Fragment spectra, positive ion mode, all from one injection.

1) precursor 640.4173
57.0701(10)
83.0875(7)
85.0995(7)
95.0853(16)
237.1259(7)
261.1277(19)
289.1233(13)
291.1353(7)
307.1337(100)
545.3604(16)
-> By mass alone: 95.0853 C7H11+, 57.0701 C4H9+. Ranked ion formulas (unconfirmed): C31H63NO10P+ (score 0.12, explains 84%). Eluted at 15.2 min.

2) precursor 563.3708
57.0705(38) <C4H9+>
71.0856(43) <C5H11+>
81.0693(40) <C6H9+>
89.0923(22)
207.1163(23) <C16H15+>
233.1322(18) <C18H17+>
237.1265(36) <C17H17O+>
261.1269(27) <C19H17O+>
279.1386(33) <C19H19O2+>
307.1339(100) <C20H19O3+>
-> Best ion formula, uncertain: C36H51O5+. Eluted at 15.2 min.

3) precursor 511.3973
55.0540(90) <C4H7+>
57.0710(100)
71.0860(27) <C5H11+>
81.0696(55) <C6H9+>
83.0856(52) <C6H11+>
95.0866(39)
97.1014(87) <C7H13+>
107.0845(28)
125.0958(89) <C8H13O+>
171.1010(92) <C9H15O3+>
-> Best ion formula, uncertain: C30H55O6+. May be an in-source fragment. Eluted at 15.2 min.

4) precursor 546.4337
95.0851(55) <C7H11+>
97.1017(70) <C7H13+>
125.0971(67) <C8H13O+>
157.0989(33)
171.1026(67) <C9H15O3+>
185.1321(27) <C14H17+>
227.1282(100) <C12H19O4+>
245.1376(38) <C12H21O5+>
341.3058(45) <C21H41O3+>
511.3989(29) <C30H55O6+ (loss of H2O + NH3)>
-> Best ion formula, uncertain: C30H60NO7+. Eluted at 15.3 min.

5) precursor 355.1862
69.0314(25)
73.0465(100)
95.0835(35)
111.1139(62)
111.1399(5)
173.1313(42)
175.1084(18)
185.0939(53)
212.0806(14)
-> Ion formula C20H28NaO4+; adduct and structure open. Another ion of the same compound would help confirm this. Eluted at 15.3 min.

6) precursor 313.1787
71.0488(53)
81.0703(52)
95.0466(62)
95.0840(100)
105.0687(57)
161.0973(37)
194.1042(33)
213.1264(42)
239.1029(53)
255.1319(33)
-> Best ion formula, uncertain: C20H25O3+. Some main peaks are unassigned, so the spectrum may be mixed. Eluted at 15.5 min.

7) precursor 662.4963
71.0487(33) <C4H7O+>
81.0699(13) <C6H9+>
99.0435(100) <C5H7O2+>
105.0681(23)
135.1136(12)
139.0742(14)
145.1007(19) <C11H13+>
164.1194(11) <C11H16O+•>
267.1739(10) <C19H23O+>
282.2457(9)
-> Best ion formula, uncertain: C39H68NO7+. Eluted at 15.8 min.

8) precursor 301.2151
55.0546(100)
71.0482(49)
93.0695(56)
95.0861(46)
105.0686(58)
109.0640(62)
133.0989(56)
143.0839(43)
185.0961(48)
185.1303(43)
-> Ion formula C20H29O2+; adduct and structure open. Eluted at 16.0 min.

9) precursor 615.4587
55.0536(27) <C4H7+>
83.0855(75) <C6H11+>
97.1015(60) <C7H13+>
107.0857(51) <C8H11+>
125.0957(63) <C8H13O+>
171.1019(47) <C9H15O3+>
391.3334(27)
409.3485(98) <C29H45O+>
427.3561(100) <C29H47O2+>
579.4388(57) <C38H59O4+ (loss of 2 H2O)>
-> Best ion formula, uncertain: C38H63O6+. Eluted at 16.1 min.

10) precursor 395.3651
55.0545(37) <C4H7+>
69.0693(43) <C5H9+>
71.0870(100)
85.1017(27) <C6H13+>
97.1016(72) <C7H13+>
121.1012(30)
123.1150(28)
133.1002(46)
159.1159(43) <C12H15+>
173.1325(27) <C13H17+>
-> Ion formula C29H47+; adduct and structure open. Likely class: Steroids and steroid derivatives. Eluted at 16.2 min.

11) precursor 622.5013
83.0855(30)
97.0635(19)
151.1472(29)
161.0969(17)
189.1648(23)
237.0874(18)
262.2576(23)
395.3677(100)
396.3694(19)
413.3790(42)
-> By mass alone: 83.0855 C6H11+. Eluted at 16.2 min.

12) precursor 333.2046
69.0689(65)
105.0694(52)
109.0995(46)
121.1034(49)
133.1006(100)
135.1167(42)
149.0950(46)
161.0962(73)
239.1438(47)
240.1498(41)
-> Ion formula C20H29O4+; adduct and structure open. Eluted at 16.3 min.

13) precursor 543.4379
81.0706(41) <C6H9+>
121.1002(38)
173.0952(79) <C12H13O+>
175.1121(56) <C12H15O+>
199.1492(24) <C15H19+>
215.1351(26)
287.2009(100) <C19H27O2+>
409.3470(25) <C29H45O+>
427.3576(53) <C29H47O2+>
444.7434(24)
-> Best ion formula, uncertain: C35H59O4+. Eluted at 16.3 min.

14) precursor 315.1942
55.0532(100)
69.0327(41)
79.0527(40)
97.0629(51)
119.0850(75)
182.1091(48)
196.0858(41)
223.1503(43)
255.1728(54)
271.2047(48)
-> Ion formula C20H27O3+; adduct and structure open. Eluted at 16.3 min.

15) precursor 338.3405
55.0549(35) <C4H7+>
57.0701(100) <C4H9+>
67.0536(13) <C5H7+>
69.0696(35) <C5H9+>
72.0441(13) <C3H6NO+>
83.0862(81) <C6H11+>
93.0699(28) <C7H9+>
97.0646(21) <C6H9O+>
97.1005(35) <C7H13+>
135.1195(17)
-> Ion C22H44NO+, likely [M+H]+ of C22H43NO; structure open. Eluted at 16.4 min.

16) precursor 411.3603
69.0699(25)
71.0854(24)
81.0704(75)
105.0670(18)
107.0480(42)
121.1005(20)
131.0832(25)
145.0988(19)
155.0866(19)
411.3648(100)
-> By mass alone: 81.0704 C6H9+, 71.0854 C5H11+, 69.0699 C5H9+. Eluted at 16.6 min.

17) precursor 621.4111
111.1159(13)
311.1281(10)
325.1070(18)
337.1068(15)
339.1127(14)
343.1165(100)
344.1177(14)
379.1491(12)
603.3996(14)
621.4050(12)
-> Unknown. Eluted at 16.9 min.

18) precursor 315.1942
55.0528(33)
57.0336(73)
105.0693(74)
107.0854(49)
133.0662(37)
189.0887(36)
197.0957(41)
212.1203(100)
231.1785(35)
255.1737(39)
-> Ion formula C20H27O3+; adduct and structure open. Eluted at 17.3 min.

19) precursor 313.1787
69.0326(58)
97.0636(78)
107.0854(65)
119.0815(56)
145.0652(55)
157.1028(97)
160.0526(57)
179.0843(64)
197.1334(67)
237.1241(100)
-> Ion formula C20H25O3+; adduct and structure open. Eluted at 17.5 min.

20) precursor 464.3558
45.0326(5) <C2H5O+>
57.0336(9) <C3H5O+>
57.0702(51) <C4H9+ (piece *CCCC)>
73.0289(22) <C3H5O2+>
109.0999(4)
171.1384(100) <C10H19O2+ (piece *CCOC(=O)C(CC)CCCC)>
-> [M+NH4]+ of C24H46O7, probably Tetraethylene glycol di(2-ethylhexanoate), CCCCC(CC)C(=O)OCCOCCOCCOCCOC(=O)C(CC)CCCC. Likely class: Fatty Acyls. Eluted at 17.6 min.
Ranked candidates for C24H46O7 [M+NH4]+: Tetraethylene glycol di(2-ethylhexanoate), CCCCC(CC)C(=O)OCCOCCOCCOCCOC(=O)C(CC)CCCC 0.90; other 0.10

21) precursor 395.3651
57.0695(66) <C4H9+>
69.0688(40)
81.0698(87) <C6H9+>
93.0689(56)
95.0849(85) <C7H11+>
105.0697(100) <C8H9+>
107.0879(48)
131.0863(55) <C10H11+>
133.0994(50)
157.1001(41)
-> Best ion formula, uncertain: C29H47+. Eluted at 17.8 min.

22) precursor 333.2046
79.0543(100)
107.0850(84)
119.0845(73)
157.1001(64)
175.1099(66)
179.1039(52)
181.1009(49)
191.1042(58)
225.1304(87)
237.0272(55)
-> Ion C20H29O4+, likely [M+H]+ of C20H28O4; structure open. Eluted at 17.8 min.

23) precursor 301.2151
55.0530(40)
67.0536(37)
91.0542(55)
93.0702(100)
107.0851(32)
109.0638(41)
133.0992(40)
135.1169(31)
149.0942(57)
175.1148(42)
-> Ion formula C20H29O2+; adduct and structure open. Eluted at 18.0 min.

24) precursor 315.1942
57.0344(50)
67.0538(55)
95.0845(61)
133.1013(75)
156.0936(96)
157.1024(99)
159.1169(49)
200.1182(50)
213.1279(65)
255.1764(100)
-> Ion formula C20H27O3+; adduct and structure open. Eluted at 18.3 min.

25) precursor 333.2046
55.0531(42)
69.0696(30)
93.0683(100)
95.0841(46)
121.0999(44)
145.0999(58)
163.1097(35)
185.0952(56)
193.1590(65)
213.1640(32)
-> Ion formula C20H29O4+; adduct and structure open. Eluted at 18.4 min.

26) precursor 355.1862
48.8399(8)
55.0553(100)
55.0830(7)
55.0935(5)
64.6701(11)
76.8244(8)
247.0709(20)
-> Best ion formula, uncertain: C20H28NaO4+. A better scan would help confirm this. Eluted at 18.5 min.

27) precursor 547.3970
57.0699(37) <C4H9+>
71.0862(25) <C5H11+>
109.0272(5)
193.0134(42) <C9H5O5+>
305.1385(100) <C17H21O5+>
481.6855(7)
-> Ion C33H55O6+, likely [M+H]+ of C33H54O6; structure open. Likely class: Benzene and substituted derivatives. Eluted at 18.5 min.
Ranked candidates for C33H54O6 [M+H]+: Tris(2-ethylhexyl)trimellitate, CCCCC(CC)COC(=O)c1ccc(C(=O)OCC(CC)CCCC)c(C(=O)OCC(CC)CCCC)c1 0.30; tris(6-methylheptyl) benzene-1,2,4-tricarboxylate, CC(C)CCCCCOC(=O)c1ccc(C(=O)OCCCCCC(C)C)c(C(=O)OCCCCCC(C)C)c1 0.12; trioctyl benzene-1,2,4-tricarboxylate, CCCCCCCCOC(=O)c1ccc(C(=O)OCCCCCCCC)c(C(=O)OCCCCCCCC)c1 0.11; tris(2-ethylhexyl) benzene-1,2,3-tricarboxylate, CCCCC(CC)COC(=O)c1cccc(C(=O)OCC(CC)CCCC)c1C(=O)OCC(CC)CCCC 0.04; tris(6-methylheptyl) benzene-1,2,3-tricarboxylate, CC(C)CCCCCOC(=O)c1cccc(C(=O)OCCCCCC(C)C)c1C(=O)OCCCCCC(C)C 0.04; other 0.39

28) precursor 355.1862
45.0337(100) <C2H5O+>
69.0699(67) <C5H9+>
136.9142(10)
173.3352(19)
223.6795(46)
255.4533(13)
-> Best ion formula, uncertain: C20H28NaO4+. Eluted at 18.8 min.

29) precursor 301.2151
81.0695(45) <C6H9+>
83.0846(36) <C6H11+>
93.0694(87) <C7H9+>
97.0654(57) <C6H9O+>
107.0849(90) <C8H11+>
157.1001(100)
161.0975(69)
169.1019(37) <C13H13+>
175.1105(40)
180.0901(42)
-> Ion formula C20H29O2+; adduct and structure open. Eluted at 19.3 min.

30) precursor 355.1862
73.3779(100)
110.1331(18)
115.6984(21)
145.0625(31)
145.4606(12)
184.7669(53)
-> Best ion formula, uncertain: C20H28NaO4+. A better scan would help confirm this. Some main peaks are unassigned, so the spectrum may be mixed. Eluted at 19.8 min.

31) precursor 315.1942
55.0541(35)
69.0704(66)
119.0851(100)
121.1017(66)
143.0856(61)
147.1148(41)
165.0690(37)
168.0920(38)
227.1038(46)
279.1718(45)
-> Ion formula C20H27O3+; adduct and structure open. Eluted at 20.0 min.

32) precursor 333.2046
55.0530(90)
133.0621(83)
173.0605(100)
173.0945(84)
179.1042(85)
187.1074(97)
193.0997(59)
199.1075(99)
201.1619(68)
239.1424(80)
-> Ion formula C20H29O4+; adduct and structure open. Some main peaks are unassigned, so the spectrum may be mixed. Eluted at 20.5 min.

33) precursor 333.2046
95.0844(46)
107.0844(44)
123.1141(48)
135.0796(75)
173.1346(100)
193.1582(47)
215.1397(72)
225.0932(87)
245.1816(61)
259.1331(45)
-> Best ion formula, uncertain: C20H29O4+. Some main peaks are unassigned, so the spectrum may be mixed. Eluted at 21.1 min.

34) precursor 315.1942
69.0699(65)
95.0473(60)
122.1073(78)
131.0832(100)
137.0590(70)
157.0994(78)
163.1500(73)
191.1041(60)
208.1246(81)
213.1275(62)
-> Ion C20H27O3+, likely [M+H]+ of C20H26O3; structure open. Some main peaks are unassigned, so the spectrum may be mixed. Eluted at 22.8 min.

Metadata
Organism: Sandwithia guyanensis
Mass spectrometer: 6520 Quadrupole Time-of-Flight LC/MS
Preparation in this study: Bark extract fractionated chromatographically; fractions analysed by LC-MS/MS in positive mode on an Agilent 6520 QTOF.
Material: bark
Fraction: F6
Title: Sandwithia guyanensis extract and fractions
Keywords: Sandwithia, Euphorbiaceae
MassIVE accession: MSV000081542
